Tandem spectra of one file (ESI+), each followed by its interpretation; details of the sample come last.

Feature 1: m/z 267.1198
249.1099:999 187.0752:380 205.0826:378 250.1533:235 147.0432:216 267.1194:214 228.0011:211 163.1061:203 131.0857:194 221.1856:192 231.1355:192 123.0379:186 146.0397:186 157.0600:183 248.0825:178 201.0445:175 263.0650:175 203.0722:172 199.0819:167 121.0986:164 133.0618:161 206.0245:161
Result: Ion formula probably C14H19O5+. This scan alone may not settle the call. Some main peaks are unassigned, so the spectrum may be mixed. Retention 180 s.

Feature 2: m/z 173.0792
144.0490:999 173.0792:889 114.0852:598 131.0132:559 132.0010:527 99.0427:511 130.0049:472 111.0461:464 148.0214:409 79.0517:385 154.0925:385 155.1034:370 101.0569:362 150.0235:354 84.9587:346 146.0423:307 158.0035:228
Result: Ion formula probably C8H13O4+. This scan alone may not settle the call. Some main peaks are unassigned, so the spectrum may be mixed. Retention 182 s.

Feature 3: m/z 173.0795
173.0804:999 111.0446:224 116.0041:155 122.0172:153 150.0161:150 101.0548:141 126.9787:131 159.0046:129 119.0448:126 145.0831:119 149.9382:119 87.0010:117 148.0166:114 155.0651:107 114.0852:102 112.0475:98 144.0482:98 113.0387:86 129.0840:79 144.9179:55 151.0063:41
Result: The ion is C8H13O4+. This scan alone may not settle the call. Retention 181 s.

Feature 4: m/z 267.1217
249.1106:999[C14H17O4+ loss of H2O] 250.1139:281 219.1027:183 187.0739:162[C12H11O2+ loss of C2H8O3] 159.0761:133 192.0788:95 205.0815:93 231.1386:93 204.0784:92 190.0941:73 237.1028:73 131.0871:72 170.0651:64 234.0885:64 189.0857:62 169.0778:60 236.0838:58 182.0879:54 157.0625:51 178.0653:51 236.9909:51 101.0546:50
Result: C14H19O5+; most likely C14H18O5 as [M+H]+. No structure assigned. Retention 178 s.

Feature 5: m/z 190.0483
190.0494:999[C10H8NO3+ precursor] 172.0377:848[C10H6NO2+ loss of H2O] 144.0439:199[C9H6NO+ loss of CH2O2] 173.0428:178 162.0537:111[C9H8NO2+ loss of CO] 116.0518:104 122.0595:100 95.9998:93 146.0446:77 158.0681:77 147.0427:74[C9H7O2+ loss of HNCO] 149.0411:70 153.1214:68 145.0469:64 167.0522:64 107.0788:62 119.0489:60[C8H7O+ loss of C2HNO2] 181.0593:59 171.0973:57 83.0782:56 102.8833:55 171.8575:54
Result: C10H8NO3+; most likely C10H7NO3 as [M+H]+. No structure assigned. Retention 178 s.

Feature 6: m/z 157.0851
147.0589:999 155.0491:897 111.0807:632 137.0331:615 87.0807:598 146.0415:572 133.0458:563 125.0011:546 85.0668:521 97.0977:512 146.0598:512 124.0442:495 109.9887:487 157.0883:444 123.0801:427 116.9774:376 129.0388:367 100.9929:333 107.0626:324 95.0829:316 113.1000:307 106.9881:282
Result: Ion formula probably C8H13O3+. Some main peaks are unassigned, so the spectrum may be mixed. Retention 177 s.

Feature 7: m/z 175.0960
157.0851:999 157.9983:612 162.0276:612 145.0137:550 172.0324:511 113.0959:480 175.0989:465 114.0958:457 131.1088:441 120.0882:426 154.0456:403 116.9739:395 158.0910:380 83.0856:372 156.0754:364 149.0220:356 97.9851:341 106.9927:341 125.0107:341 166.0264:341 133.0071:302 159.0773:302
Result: C8H15O4+; most likely C8H14O4 as [M+H]+. No structure assigned. Some main peaks are unassigned, so the spectrum may be mixed. Retention 177 s.

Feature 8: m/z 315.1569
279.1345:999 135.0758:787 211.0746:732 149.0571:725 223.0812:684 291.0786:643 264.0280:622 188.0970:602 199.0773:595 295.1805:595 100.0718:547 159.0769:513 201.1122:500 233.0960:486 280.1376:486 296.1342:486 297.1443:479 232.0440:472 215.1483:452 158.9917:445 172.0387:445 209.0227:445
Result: The ion is C19H23O4+. This scan alone may not settle the call. Some main peaks are unassigned, so the spectrum may be mixed. Retention 180 s.

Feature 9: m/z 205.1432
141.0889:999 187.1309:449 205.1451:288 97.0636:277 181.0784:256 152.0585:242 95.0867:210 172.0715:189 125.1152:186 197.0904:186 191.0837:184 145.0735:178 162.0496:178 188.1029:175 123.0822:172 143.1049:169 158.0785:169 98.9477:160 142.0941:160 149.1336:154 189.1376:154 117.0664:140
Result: The ion is C10H21O4+. This scan alone may not settle the call. Some main peaks are unassigned, so the spectrum may be mixed. Retention 177 s.

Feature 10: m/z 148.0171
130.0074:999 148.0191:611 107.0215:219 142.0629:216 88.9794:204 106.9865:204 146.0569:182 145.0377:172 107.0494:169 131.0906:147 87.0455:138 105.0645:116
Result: Mass differences fit H2O to 130.0074. Tentative formulas, best first: C3H6N3O2S+ (score 0.38, explains 28%). Retention 183 s.

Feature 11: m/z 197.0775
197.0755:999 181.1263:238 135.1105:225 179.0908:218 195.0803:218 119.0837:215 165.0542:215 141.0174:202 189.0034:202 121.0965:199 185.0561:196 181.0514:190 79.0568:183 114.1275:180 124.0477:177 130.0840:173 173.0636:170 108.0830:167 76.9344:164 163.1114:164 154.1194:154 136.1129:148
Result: Small ions: 121.0965 C4H13N2O2+. Retention 173 s.

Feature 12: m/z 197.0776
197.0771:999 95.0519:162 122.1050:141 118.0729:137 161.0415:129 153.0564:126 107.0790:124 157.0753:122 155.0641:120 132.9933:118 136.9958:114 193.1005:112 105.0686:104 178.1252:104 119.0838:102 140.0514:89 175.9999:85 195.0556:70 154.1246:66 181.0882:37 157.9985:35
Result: The ion is C8H14NaO4+. This ion alone may not settle the call. Retention 176 s.

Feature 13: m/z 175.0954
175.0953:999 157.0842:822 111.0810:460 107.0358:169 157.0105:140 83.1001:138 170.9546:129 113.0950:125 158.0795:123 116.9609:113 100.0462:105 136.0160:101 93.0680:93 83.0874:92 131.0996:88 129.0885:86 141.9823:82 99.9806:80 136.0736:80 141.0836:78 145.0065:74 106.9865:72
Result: C8H15O4+; most likely C8H14O4 as [M+H]+. No structure assigned. Retention 174 s.

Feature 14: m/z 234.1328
217.1067:999[C10H17O5+ loss of NH3] 173.0804:272[C8H13O4+ loss of C2H7NO] 155.0698:165[C8H11O3+ loss of C2H9NO2] 218.1106:158 217.1416:97 111.0448:86[C6H7O2+] 125.0948:63[C8H13O+] 199.0935:55 143.1069:48[C8H15O2+ loss of C2H5NO3]
Result: [M+NH4]+ of C10H16O5, probably Lactone G (AA-DEG), O=C1CCCCC(=O)OCCOCCO1. Retention 176 s.
Candidates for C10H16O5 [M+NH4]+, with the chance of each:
Lactone G (AA-DEG), O=C1CCCCC(=O)OCCOCCO1 0.81
something else 0.19

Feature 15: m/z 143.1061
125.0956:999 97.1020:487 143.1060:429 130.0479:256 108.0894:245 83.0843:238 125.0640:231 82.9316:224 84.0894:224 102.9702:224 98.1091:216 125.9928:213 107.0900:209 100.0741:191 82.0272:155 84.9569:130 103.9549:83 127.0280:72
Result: C8H15O2+; most likely C8H14O2 as [M+H]+. No structure assigned. Retention 177 s.

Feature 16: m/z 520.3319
503.3058:999[C22H47O12+ loss of NH3] 520.3332:961[C22H50NO12+ precursor] 133.0851:451[C6H13O3+ from *CCOCCOCCO] 504.3101:333 221.1312:328[C17H17+] 219.1007:281[C13H15O3+] 134.0845:198 89.0597:176[C4H9O2+ from *CCOCCO] 177.1127:176[C8H17O4+ from *CCOCCOCCOCCO] 301.0581:148 373.1665:130 149.0486:122 307.1494:121 253.0801:119 319.0727:119 131.0723:116 460.2784:116 315.0967:115 226.0218:112 308.1103:112 486.3326:112 202.0694:110[C8H12NO5+]
Result: [M+NH4]+ of C22H46O12, probably undecaethylene glycol, OCCOCCOCCOCCOCCOCCOCCOCCOCCOCCOCCO. This scan alone may not settle the call. Retention 181 s.
Candidates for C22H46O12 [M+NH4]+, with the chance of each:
undecaethylene glycol, OCCOCCOCCOCCOCCOCCOCCOCCOCCOCCOCCO 0.77
something else 0.23

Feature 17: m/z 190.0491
190.0487:999[C10H8NO3+ precursor] 172.0389:666[C10H6NO2+ loss of H2O] 144.0445:109[C9H6NO+ loss of CH2O2] 173.0437:87 162.0531:77 123.0445:50[C7H7O2+ loss of C3HNO] 117.0384:47 163.0609:38 168.0715:32 169.0600:32 171.0717:30 178.0628:30 82.1172:29 145.0268:29[C9H5O2+ loss of CH3NO] 167.0371:29 87.0808:29 158.8968:28 95.0446:27 180.0527:27 155.0811:27
Result: C10H8NO3+; most likely C10H7NO3 as [M+H]+. No structure assigned. Retention 182 s.

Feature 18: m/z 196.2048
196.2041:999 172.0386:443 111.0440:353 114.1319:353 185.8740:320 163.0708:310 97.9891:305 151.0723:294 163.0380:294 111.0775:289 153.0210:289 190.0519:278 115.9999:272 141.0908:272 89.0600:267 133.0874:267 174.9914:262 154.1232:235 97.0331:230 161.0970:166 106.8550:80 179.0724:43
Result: Ion formula probably C13H26N+. This scan alone may not settle the call. Some main peaks are unassigned, so the spectrum may be mixed. Retention 182 s.

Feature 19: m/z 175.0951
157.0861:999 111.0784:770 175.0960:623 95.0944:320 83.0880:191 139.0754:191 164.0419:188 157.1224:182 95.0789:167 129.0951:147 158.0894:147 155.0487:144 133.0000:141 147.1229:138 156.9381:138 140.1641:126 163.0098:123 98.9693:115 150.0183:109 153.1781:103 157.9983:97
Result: Ion formula probably C8H15O4+. Some main peaks are unassigned, so the spectrum may be mixed. Retention 173 s.

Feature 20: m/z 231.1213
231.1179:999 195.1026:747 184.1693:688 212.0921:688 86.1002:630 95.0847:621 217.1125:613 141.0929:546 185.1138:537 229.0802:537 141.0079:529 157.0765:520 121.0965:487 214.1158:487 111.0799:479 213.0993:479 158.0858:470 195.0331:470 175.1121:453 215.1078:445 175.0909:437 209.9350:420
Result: Small ions: 121.0965 C4H13N2O2+, 95.0847 C7H11+. Retention 172 s.

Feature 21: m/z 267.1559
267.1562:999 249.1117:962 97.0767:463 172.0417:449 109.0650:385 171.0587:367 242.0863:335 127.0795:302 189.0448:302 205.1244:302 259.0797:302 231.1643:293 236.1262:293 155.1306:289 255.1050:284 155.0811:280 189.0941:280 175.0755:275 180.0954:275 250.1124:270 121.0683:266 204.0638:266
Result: No confident match or formula. Retention 182 s.

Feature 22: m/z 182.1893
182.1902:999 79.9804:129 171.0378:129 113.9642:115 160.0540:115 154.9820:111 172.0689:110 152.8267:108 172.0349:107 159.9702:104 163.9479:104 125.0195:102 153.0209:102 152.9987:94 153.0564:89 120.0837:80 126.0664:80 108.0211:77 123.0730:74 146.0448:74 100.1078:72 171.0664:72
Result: Ion formula probably C12H24N+. Retention 184 s.

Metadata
Organism or sample type: Homo sapiens
Acquired on: maXis
Preparation in this study: Moist swabs (50% ethanol) extracted in ethanol-water 1:1; reverse phase C18 LC, positive electrospray on a maXis Impact HD QTOF; amitriptyline as internal standard.
Study design: Forensic study of skin chemistry from swabs of volunteers' hands (fingers and palm) and of their personal objects such as phones, keys and wallets. Samples come from many healthy volunteers, analysed by LC-MS/MS.
Run details: clinical group: healthy; method: C18 reverse phase, ESI positive, maXis Impact HD; extract: ethanol-water (1:1); material: skin swab, thumb
Dataset: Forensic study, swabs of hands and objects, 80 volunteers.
